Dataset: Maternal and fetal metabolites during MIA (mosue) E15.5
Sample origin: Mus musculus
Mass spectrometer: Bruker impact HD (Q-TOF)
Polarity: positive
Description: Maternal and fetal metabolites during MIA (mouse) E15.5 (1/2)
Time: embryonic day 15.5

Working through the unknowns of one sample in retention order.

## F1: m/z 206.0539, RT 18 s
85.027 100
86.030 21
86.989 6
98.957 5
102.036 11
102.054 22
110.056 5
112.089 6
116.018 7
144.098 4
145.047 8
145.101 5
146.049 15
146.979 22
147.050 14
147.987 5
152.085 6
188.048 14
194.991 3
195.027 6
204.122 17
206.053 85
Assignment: Precursor loses C3H9N to 146.979. No formula scored well. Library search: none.

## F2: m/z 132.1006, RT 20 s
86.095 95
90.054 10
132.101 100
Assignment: [M+H]+ of C6H13NO2; a weak lead is Leucine, CC(C)CC(N)C(=O)O or something close to it. Class: Carboxylic acids and derivatives.
Annotated peaks: 86.095 = C5H12N+ (CH2O2 lost); 90.054 = C3H8NO2+ (C3H6 lost); 132.101 = C6H14NO2+ precursor
Chance of each structure for C6H13NO2 [M+H]+: Leucine, CC(C)CC(N)C(=O)O 0.55; Isoleucine, CCC(C)C(N)C(=O)O 0.06; not listed 0.39

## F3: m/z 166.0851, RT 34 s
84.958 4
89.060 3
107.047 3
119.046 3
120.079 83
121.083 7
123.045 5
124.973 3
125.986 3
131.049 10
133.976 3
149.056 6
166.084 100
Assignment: [M+H]+ of C9H11NO2, probably Phenylalanine, NC(Cc1ccccc1)C(=O)O. Class: Carboxylic acids and derivatives. A better scan would help confirm this.
Annotated peaks: 120.079 = C8H10N+ phenylalanine immonium; 123.045 = C7H7O2+ (C2H5N lost); 131.049 = C9H7O+ (H2O + NH3 lost); 166.084 = C9H12NO2+ precursor
Chance of each structure for C9H11NO2 [M+H]+: Phenylalanine, NC(Cc1ccccc1)C(=O)O 0.82; not listed 0.18

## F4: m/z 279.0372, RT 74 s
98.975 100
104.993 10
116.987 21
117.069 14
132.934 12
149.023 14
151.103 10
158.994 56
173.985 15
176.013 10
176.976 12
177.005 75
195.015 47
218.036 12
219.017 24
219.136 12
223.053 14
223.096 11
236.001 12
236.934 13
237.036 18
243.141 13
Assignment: Precursor loses C2H4O2 to 219.017, C6H12O6 to 98.975. Formula candidates: C8H12N2O7P+ 0.11. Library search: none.

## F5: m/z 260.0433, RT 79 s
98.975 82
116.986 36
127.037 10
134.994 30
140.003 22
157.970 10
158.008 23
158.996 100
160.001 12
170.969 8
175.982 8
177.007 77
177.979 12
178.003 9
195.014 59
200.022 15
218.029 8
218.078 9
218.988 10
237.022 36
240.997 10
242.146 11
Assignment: Likely calcium adduct ion: CaC8H14NO6+.

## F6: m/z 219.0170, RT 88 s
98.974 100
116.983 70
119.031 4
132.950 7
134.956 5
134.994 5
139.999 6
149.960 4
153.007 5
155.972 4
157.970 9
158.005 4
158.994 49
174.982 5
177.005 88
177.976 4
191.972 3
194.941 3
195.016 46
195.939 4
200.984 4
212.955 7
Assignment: Likely metal adduct ion.

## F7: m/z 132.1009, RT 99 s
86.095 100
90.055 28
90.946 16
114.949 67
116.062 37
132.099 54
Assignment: Precursor loses C3H6 to 90.055, CH2O2 to 86.095. No formula scored well. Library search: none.

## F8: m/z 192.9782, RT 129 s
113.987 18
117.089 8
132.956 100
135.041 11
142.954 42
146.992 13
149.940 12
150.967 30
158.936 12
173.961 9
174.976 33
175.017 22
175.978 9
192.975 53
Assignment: Precursor loses C2H2O to 150.967, C2H4O2 to 132.956. No formula scored well. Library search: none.

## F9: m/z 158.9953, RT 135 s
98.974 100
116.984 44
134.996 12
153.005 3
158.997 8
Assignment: Likely inorganic or metal-containing ion.

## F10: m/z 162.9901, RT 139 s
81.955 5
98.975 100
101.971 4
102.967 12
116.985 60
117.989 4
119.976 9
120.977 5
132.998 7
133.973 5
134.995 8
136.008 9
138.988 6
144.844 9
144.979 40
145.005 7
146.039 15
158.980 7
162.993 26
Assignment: Likely inorganic or metal-containing ion.

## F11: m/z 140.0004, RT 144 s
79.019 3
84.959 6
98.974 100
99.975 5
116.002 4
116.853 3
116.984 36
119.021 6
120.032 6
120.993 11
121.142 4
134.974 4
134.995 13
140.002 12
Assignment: Likely inorganic or metal-containing ion.

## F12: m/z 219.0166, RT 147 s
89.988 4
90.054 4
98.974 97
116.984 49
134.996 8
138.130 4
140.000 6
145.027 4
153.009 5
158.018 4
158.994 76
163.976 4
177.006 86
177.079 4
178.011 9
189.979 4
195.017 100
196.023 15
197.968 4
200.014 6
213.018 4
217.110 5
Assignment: Likely metal adduct ion.

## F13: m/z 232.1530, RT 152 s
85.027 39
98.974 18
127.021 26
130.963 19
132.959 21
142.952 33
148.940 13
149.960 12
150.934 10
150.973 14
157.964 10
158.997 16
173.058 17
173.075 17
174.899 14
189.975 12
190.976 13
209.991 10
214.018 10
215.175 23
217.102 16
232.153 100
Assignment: Tentative composition C11H22NO4+. A better scan would help confirm this. Some main peaks are unassigned, so the spectrum may be mixed.

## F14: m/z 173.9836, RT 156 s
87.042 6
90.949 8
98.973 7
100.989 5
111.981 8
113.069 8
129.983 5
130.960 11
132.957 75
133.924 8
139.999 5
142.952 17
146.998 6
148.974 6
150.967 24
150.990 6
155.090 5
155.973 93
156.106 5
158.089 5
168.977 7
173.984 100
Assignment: Likely inorganic or metal-containing ion.

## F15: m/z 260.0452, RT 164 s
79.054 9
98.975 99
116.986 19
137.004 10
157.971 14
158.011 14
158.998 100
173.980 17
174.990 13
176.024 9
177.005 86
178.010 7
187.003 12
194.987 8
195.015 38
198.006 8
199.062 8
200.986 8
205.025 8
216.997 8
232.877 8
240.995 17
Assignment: Likely calcium adduct ion: CaC8H14NO6+.

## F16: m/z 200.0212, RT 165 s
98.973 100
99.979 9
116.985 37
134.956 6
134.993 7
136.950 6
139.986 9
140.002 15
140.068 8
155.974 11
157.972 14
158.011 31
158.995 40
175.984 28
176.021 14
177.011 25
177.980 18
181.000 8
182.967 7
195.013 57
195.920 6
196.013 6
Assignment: Likely calcium adduct ion: CaC6H10NO4+.

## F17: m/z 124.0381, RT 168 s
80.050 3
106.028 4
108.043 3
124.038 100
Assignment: Tentative composition C6H6NO2+.
Annotated peaks: 80.050 = C5H6N+ (CO2 lost); 106.028 = C6H4NO+ (H2O lost); 124.038 = C6H6NO2+ precursor
Chance of each structure for C6H5NO2 [M+H]+: Isonicotinic acid, O=C(O)c1ccncc1 0.30; not listed 0.70

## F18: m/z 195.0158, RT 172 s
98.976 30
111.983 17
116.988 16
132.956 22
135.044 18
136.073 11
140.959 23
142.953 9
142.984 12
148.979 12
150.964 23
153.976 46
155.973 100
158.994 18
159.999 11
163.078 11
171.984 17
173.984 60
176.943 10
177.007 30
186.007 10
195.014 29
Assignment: Likely inorganic or metal-containing ion.

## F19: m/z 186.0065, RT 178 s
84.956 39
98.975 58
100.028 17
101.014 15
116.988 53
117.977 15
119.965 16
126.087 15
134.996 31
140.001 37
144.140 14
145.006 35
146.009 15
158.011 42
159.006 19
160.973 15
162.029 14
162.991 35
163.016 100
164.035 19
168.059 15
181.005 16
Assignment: Likely calcium adduct ion: CaC6H7N2ONa+. A better scan would help confirm this.

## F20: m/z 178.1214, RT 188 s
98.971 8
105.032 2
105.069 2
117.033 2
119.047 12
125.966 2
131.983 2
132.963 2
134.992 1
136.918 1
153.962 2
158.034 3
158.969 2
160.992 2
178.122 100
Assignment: Tentative composition C11H16NO+. A better scan would help confirm this.

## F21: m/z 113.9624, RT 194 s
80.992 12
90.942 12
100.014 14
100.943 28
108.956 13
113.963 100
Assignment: Likely inorganic or metal-containing ion.

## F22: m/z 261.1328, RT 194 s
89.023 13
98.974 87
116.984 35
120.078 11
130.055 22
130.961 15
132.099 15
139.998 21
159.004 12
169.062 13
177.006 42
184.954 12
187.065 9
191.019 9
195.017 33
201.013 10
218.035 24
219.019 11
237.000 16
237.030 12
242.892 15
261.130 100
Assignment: No formula scored well. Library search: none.
